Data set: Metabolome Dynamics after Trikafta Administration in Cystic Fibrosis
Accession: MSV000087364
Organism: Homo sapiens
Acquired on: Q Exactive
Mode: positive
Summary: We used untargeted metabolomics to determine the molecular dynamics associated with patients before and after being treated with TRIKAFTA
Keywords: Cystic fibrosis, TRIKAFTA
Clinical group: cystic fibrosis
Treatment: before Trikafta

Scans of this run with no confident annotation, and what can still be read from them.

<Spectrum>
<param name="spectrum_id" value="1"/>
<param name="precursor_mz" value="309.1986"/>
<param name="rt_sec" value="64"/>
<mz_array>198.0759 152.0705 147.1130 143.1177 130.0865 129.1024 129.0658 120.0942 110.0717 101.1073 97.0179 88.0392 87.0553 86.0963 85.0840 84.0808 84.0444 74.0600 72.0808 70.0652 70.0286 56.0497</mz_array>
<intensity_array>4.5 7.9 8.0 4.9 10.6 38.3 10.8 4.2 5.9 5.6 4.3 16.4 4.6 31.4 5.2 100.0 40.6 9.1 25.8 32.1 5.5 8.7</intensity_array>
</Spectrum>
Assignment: By mass alone: 129.1024 C6H13N2O+, 101.1073 C5H13N2+, 88.0392 C3H6NO2+, 86.0963 C5H12N+, 84.0808 C5H10N+, 84.0444 C4H6NO+, 74.0600 C3H8NO+, 72.0808 C4H10N+, 70.0652 C4H8N+, 70.0286 C3H4NO+, 56.0497 C3H6N+. Possible markers: 86.0963 (leucine or isoleucine immonium), 84.0808 (lysine or pipecolate immonium), 84.0444 (glutamate or glutamine fragment). No confident formula. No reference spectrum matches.

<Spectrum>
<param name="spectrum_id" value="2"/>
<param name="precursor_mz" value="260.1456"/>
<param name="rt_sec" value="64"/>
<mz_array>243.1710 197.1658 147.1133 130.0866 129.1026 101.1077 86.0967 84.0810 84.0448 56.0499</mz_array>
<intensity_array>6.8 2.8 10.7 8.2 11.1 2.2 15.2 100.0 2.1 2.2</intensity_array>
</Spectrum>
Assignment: By mass alone: 86.0967 C5H12N+, 84.0810 C5H10N+. Possible markers: 86.0967 (leucine or isoleucine immonium), 84.0810 (lysine or pipecolate immonium). Candidate ion formulas, none certain: C16H22NS+ (score 0.12, explains 48%). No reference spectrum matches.

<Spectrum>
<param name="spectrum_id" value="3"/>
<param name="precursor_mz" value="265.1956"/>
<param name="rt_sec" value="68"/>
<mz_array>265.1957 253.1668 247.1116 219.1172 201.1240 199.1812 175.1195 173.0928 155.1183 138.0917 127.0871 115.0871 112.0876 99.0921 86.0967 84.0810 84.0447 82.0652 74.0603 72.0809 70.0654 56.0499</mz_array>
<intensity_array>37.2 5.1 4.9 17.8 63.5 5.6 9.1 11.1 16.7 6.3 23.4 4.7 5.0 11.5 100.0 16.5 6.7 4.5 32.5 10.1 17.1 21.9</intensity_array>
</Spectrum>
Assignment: By mass alone: 86.0967 C5H12N+, 74.0603 C3H8NO+, 72.0809 C4H10N+, 56.0499 C3H6N+. Possible markers: 86.0967 (leucine or isoleucine immonium). No confident formula. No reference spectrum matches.
